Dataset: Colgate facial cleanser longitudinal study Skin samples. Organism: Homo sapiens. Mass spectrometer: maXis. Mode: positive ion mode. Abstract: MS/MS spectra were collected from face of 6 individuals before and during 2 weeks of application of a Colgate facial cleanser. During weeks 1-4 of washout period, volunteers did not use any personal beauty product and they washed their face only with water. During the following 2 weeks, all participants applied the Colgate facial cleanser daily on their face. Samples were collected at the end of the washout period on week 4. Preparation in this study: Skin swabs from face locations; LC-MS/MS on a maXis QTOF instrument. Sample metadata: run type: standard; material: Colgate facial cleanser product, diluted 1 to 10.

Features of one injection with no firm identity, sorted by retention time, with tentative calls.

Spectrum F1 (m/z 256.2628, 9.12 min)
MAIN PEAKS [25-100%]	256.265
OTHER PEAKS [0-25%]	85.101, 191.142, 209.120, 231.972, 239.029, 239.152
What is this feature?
Tentative composition C16H34NO+.

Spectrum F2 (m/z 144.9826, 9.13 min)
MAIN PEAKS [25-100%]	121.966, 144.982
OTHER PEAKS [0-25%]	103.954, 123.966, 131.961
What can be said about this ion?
Tentative composition C5H2N2NaS+. This scan alone may not settle the call. Much of the strong signal is not assigned to this ion.

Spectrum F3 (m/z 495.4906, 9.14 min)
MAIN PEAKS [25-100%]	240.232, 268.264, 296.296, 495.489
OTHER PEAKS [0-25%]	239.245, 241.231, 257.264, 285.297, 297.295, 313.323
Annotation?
Candidate ion formulas, none certain: C31H63N2O2+, score 0.09. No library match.

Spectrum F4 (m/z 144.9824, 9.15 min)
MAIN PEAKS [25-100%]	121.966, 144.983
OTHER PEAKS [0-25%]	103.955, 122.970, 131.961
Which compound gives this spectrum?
Tentative composition C5H2N2NaS+. This scan alone may not settle the call. Much of the strong signal is not assigned to this ion.

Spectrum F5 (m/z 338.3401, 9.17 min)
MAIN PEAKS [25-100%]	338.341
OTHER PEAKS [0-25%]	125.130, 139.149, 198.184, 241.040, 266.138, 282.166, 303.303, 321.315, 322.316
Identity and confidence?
Neutral losses: NH3 to 321.315, H2O + NH3 to 303.303. Tentative composition C22H44NO+.

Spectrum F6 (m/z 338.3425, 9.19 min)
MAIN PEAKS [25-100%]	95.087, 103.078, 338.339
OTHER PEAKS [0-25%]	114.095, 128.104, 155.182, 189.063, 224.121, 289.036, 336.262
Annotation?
Tentative composition C22H44NO+. This scan alone may not settle the call.

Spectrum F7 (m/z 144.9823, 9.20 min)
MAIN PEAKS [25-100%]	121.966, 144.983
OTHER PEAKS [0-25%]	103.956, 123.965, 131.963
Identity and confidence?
Likely inorganic or metal-containing ion. (p = 0.80)

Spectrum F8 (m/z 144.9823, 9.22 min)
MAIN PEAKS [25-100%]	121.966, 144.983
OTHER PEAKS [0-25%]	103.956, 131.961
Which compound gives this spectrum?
Tentative composition C5H2N2NaS+. This scan alone may not settle the call.

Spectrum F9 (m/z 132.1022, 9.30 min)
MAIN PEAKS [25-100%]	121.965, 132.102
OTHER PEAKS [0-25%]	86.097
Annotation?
Neutral losses: CH2O2 to 86.097. Ion C6H14NO2+, likely [M+H]+ of C6H13NO2; structure open.

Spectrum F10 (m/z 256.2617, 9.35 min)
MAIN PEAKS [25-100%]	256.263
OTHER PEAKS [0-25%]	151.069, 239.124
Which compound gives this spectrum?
Tentative composition C16H34NO+. This scan alone may not settle the call.

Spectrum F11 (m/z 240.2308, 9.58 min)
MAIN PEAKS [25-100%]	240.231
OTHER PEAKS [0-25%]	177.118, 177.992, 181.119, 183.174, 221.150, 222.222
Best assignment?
Tentative composition C15H30NO+. This scan alone may not settle the call.

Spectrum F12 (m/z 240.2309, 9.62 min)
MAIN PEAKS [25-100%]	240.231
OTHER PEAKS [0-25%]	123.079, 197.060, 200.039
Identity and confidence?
Tentative composition C15H30NO+. This scan alone may not settle the call.

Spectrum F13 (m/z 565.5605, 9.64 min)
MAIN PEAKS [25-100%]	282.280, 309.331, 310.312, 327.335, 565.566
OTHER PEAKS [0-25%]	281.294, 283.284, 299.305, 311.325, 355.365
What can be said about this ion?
[M+H]+ of C36H72N2O2; probably N-[2-(hexadecanoylamino)ethyl]octadecanamide, CCCCCCCCCCCCCCCCCC(=O)NCCNC(=O)CCCCCCCCCCCCCCC or a near isomer. (p = 0.71).
Possible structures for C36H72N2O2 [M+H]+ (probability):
- N-[2-(hexadecanoylamino)ethyl]octadecanamide, CCCCCCCCCCCCCCCCCC(=O)NCCNC(=O)CCCCCCCCCCCCCCC, p=0.71
- none of these, p=0.29

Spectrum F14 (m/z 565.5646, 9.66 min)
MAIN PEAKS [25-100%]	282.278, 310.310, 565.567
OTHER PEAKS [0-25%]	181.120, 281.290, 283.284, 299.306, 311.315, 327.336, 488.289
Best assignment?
[M+H]+ of C36H72N2O2; probably N-[2-(hexadecanoylamino)ethyl]octadecanamide, CCCCCCCCCCCCCCCCCC(=O)NCCNC(=O)CCCCCCCCCCCCCCC or a near isomer. (p = 0.72).
Possible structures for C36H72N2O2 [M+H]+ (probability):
- N-[2-(hexadecanoylamino)ethyl]octadecanamide, CCCCCCCCCCCCCCCCCC(=O)NCCNC(=O)CCCCCCCCCCCCCCC, p=0.72
- none of these, p=0.28

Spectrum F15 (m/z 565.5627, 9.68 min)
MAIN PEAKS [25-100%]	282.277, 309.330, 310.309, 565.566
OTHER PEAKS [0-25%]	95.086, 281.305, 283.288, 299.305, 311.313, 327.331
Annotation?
[M+H]+ of C36H72N2O2; probably N-[2-(hexadecanoylamino)ethyl]octadecanamide, CCCCCCCCCCCCCCCCCC(=O)NCCNC(=O)CCCCCCCCCCCCCCC or a near isomer. (p = 0.70).
Possible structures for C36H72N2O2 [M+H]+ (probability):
- N-[2-(hexadecanoylamino)ethyl]octadecanamide, CCCCCCCCCCCCCCCCCC(=O)NCCNC(=O)CCCCCCCCCCCCCCC, p=0.70
- none of these, p=0.30

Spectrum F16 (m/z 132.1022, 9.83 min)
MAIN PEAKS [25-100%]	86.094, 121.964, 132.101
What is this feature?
Tentative composition C6H14NO2+. This scan alone may not settle the call.

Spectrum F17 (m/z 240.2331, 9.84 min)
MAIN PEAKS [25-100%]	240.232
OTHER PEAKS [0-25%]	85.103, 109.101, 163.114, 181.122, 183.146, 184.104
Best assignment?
Tentative composition C15H30NO+. This scan alone may not settle the call.

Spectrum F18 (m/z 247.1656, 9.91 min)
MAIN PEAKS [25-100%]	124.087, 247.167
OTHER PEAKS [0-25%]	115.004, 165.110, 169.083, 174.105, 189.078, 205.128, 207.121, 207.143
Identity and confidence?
Tentative composition C12H19N6+. This scan alone may not settle the call. (p = 0.90)

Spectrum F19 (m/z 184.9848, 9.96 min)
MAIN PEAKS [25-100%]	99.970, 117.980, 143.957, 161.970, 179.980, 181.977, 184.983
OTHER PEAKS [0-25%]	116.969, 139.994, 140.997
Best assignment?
Likely inorganic or metal-containing ion. (p = 0.80)
